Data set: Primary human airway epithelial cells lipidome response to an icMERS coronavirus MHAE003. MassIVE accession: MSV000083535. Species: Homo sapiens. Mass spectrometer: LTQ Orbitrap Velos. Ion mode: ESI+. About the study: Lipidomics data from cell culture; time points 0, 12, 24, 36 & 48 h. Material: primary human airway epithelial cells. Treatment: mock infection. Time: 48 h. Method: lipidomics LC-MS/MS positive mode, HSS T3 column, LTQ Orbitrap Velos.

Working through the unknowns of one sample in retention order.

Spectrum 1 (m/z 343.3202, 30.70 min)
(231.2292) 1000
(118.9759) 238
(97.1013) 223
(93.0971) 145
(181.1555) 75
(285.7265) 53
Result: Tentative composition C21H43O3+. Much of the strong signal is not assigned to this ion.

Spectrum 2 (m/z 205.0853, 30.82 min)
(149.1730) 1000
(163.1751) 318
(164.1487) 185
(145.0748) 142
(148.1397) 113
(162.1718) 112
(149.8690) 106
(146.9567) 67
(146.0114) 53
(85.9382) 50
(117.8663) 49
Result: Tentative composition C12H13O3+. A better scan would help confirm this. Much of the strong signal is not assigned to this ion.

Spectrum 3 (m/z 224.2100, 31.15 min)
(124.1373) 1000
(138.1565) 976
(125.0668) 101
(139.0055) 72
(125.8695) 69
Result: Ion formula C13H26N3+; adduct and structure open. A better scan would help confirm this. Much of the strong signal is not assigned to this ion.

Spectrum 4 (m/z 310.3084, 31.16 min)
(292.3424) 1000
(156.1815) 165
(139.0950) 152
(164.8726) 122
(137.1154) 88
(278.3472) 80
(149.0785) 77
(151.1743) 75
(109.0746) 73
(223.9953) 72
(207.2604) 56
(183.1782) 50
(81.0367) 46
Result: Tentative composition C20H40NO+. A better scan would help confirm this. Much of the strong signal is not assigned to this ion.

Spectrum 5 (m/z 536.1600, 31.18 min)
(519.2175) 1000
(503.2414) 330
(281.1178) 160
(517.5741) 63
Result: Reads as siloxane background ion. A better scan would help confirm this. Estimated probability 0.93.

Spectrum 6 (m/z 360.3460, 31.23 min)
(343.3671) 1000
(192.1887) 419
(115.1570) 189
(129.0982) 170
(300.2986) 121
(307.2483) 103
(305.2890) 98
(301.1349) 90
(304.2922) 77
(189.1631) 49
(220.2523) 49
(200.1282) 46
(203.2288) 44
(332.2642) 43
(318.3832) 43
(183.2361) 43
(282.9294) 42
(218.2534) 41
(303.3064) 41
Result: Tentative composition C21H46NO3+. A better scan would help confirm this.

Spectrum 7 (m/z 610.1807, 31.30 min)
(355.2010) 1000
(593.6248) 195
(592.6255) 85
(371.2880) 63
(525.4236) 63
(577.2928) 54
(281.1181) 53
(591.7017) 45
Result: Reads as siloxane background ion. A better scan would help confirm this. Estimated probability 0.93.

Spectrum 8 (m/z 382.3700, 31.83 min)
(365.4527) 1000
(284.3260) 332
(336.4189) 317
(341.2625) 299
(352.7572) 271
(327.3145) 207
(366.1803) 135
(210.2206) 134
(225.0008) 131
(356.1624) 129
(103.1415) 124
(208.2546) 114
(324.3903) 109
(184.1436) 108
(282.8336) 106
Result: Ion formula C24H48NO2+; adduct and structure open. A better scan would help confirm this. Much of the strong signal is not assigned to this ion.

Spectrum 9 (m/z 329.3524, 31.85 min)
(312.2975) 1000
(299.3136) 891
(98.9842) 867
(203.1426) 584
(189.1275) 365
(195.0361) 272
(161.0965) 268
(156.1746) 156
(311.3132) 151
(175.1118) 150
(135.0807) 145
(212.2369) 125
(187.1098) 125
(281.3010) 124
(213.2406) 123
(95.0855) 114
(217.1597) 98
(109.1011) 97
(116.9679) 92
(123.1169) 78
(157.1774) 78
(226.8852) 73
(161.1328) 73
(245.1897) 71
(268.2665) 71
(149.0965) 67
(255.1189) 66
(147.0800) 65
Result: Low-mass fragments fit 156.1746 C10H22N+, 123.1169 C9H15+, 109.1011 C8H13+, 95.0855 C7H11+. No confident formula. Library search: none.

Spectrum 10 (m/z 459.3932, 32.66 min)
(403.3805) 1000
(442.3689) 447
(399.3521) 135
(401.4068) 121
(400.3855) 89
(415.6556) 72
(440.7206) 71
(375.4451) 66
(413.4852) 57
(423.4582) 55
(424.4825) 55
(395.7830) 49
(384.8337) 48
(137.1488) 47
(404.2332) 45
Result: Tentative composition C29H51N2O2+. Estimated probability 0.59.
Assigned peaks: 399.3521 C27H45NO+•; 403.3805 C27H49NO+•; 442.3689 C29H48NO2+ (NH3 lost)

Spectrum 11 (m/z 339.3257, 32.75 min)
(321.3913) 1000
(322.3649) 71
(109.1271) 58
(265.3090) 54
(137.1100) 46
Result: Ion formula C22H43O2+; adduct and structure open. A better scan would help confirm this. Much of the strong signal is not assigned to this ion.

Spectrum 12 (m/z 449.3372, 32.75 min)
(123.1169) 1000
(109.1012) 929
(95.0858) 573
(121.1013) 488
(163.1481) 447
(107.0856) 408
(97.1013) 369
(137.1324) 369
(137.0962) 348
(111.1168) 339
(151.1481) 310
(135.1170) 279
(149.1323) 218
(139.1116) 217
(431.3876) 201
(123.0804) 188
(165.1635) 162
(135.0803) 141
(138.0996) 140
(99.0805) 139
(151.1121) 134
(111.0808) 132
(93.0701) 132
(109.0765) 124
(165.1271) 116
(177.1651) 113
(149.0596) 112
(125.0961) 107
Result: Low-mass fragments fit 165.1635 C12H21+, 163.1481 C12H19+, 151.1481 C11H19+, 149.1323 C11H17+, 137.1324 C10H17+, 135.1170 C10H15+, 123.1169 C9H15+, 121.1013 C9H13+, 111.1168 C8H15+, 109.1012 C8H13+, 109.0765 C6H9N2+, 107.0856 C8H11+, 97.1013 C7H13+, 95.0858 C7H11+, 93.0701 C7H9+. Ranked ion formulas (unconfirmed): C26H45N2O4+ 0.38; C31H45O2+ 0.10. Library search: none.

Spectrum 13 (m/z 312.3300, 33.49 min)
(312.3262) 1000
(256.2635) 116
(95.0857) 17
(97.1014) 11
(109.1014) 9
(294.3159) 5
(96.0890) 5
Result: Low-mass fragments fit 109.1014 C8H13+, 97.1014 C7H13+, 95.0857 C7H11+. No confident formula. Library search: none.

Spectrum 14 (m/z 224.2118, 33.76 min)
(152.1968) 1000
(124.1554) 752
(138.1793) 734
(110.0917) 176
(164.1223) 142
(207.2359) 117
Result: Ion formula C13H26N3+; adduct and structure open. A better scan would help confirm this. Much of the strong signal is not assigned to this ion.

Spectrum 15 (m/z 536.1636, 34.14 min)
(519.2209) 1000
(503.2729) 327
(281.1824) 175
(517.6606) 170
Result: Reads as siloxane background ion. A better scan would help confirm this. Estimated probability 0.93.
